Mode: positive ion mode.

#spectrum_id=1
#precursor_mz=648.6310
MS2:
109.1074;1.1%
158.9710;1.1%
226.9564;1.1%
238.2527;1.2%
252.2666;7.6%
253.2782;1.9%
264.1880;1.7%
264.2687;100.0% (C18H34N+)
265.2724;13.6%
266.2762;2.1%
282.2777;12.4%
283.2832;3.2%
612.6101;1.4%
630.5849;1.2%
630.6321;2.3%
645.5530;1.7%
645.6036;3.3%
646.6035;1.4%
END
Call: A weak lead: Cer 42:2;O2, C42H81NO3, [M+H]+. (p = 0.61). Retention 11.5 min.

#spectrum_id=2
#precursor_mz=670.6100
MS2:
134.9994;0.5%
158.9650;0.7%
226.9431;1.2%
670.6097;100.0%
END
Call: Composition C42H81NNaO3+; not identified further. Another ion of the same compound would help confirm this. Retention 11.5 min.

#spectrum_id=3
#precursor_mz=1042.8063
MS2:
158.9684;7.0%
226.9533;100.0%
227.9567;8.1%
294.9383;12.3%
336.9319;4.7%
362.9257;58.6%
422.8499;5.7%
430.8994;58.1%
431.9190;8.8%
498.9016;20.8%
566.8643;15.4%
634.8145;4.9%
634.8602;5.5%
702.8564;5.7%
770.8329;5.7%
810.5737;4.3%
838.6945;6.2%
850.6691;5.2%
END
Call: Tentative composition C64H109NNaO8+. Another ion of the same compound would help confirm this. Much of the strong signal is not assigned to this ion. Retention 11.3 min.

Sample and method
Source given for the study: animalia
Instrument: maXis
Preparation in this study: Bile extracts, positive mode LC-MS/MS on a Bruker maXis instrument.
Material: bile
Method: positive mode LC-MS/MS, maXis
Data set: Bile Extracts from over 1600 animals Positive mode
